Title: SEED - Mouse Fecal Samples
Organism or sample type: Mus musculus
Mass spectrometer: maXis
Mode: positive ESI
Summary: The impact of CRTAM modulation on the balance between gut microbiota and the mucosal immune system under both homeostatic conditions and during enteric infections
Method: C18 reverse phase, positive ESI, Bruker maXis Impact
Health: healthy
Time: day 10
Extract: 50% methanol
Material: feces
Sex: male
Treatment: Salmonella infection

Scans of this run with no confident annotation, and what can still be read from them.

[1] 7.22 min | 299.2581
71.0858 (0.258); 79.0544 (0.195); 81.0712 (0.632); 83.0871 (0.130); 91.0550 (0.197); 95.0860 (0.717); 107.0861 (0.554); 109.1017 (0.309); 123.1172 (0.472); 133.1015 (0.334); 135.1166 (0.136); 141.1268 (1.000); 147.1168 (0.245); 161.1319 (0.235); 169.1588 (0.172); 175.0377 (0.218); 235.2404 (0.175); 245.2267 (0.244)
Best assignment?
[M+H]+ of C18H34O3; best candidate, uncertain: 10-Oxooctadecanoic acid, CCCCCCCCC(=O)CCCCCCCCC(=O)O. Estimated probability 0.65.
Annotated peaks: 71.0858 C5H11+; 79.0544 C6H7+; 81.0712 C6H9+; 91.0550 C7H7+; 95.0860 C7H11+; 107.0861 C8H11+ (loss of C10H24O3); 109.1017 C8H13+ (loss of C10H22O3); 123.1172 C9H15+ (loss of C9H20O3); 133.1015 C10H13+ (loss of C8H22O3); 135.1166 C10H15+ (loss of C8H20O3); 141.1268 C9H17O+ (loss of C9H18O2); 147.1168 C11H15+ (loss of C7H20O3); 161.1319 C12H17+ (loss of C6H18O3); 169.1588 C11H21O+ (loss of C7H14O2); 245.2267 C18H29+ (loss of 3 H2O)
Ranked candidates for C18H34O3 [M+H]+: 10-Oxooctadecanoic acid, CCCCCCCCC(=O)CCCCCCCCC(=O)O: 65%; not listed: 35%

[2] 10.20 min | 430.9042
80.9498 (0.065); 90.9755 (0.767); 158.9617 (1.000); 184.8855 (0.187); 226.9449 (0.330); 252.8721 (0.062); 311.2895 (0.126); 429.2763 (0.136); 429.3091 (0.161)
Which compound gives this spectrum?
Reads as inorganic or metal-containing ion. Estimated probability 0.80.

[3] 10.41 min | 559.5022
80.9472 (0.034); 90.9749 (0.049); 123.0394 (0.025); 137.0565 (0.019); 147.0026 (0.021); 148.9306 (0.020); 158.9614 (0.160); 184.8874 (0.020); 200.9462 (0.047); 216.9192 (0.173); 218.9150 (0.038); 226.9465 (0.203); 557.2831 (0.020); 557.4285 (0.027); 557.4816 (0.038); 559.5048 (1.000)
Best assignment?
Reads as inorganic or metal-containing ion. Estimated probability 0.80.

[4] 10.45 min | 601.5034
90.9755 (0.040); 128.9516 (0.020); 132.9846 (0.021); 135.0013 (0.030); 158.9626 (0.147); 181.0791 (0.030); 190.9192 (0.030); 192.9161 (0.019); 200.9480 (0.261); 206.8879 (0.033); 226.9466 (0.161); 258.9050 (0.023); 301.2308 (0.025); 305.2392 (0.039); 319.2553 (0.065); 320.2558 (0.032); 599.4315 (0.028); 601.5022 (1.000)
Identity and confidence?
Reads as inorganic or metal-containing ion. Estimated probability 0.80.

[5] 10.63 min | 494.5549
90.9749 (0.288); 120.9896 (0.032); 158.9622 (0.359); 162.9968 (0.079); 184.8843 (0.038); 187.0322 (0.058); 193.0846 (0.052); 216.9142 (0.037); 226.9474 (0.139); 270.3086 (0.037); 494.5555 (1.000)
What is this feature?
Reads as inorganic or metal-containing ion. A better scan would help confirm this. Estimated probability 0.73.

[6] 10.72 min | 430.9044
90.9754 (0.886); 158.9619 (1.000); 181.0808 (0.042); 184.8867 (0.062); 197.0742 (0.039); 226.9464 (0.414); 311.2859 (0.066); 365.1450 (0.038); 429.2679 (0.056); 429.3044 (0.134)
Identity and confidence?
Reads as inorganic or metal-containing ion. A better scan would help confirm this. Estimated probability 0.76.

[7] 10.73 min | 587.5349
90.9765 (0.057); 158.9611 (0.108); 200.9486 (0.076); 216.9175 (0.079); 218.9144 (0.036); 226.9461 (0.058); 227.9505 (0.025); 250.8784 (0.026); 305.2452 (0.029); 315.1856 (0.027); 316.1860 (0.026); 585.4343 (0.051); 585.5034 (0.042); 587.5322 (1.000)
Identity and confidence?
Reads as inorganic or metal-containing ion. Estimated probability 0.80.

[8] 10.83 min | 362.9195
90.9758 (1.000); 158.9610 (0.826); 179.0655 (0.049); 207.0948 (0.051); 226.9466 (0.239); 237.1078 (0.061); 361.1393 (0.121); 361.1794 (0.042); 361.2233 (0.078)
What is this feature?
Reads as inorganic or metal-containing ion. Estimated probability 0.80.

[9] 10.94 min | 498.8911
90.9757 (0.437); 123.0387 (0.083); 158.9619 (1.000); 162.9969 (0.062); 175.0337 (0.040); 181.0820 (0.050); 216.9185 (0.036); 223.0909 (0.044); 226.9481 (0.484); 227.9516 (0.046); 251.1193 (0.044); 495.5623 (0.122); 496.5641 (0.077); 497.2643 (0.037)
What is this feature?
Reads as inorganic or metal-containing ion. Estimated probability 0.80.

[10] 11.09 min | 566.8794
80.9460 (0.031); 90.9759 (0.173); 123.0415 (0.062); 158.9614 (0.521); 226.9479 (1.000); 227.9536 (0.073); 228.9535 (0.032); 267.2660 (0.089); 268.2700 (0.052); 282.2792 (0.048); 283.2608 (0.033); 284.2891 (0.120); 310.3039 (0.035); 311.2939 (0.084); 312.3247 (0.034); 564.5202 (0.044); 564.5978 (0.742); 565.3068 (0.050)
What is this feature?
Reads as inorganic or metal-containing ion. Estimated probability 0.80.

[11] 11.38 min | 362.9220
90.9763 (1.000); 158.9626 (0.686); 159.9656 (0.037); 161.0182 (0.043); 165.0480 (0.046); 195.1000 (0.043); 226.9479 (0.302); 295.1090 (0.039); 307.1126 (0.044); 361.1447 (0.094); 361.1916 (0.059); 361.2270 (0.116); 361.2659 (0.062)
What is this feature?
Reads as inorganic or metal-containing ion. Estimated probability 0.80.
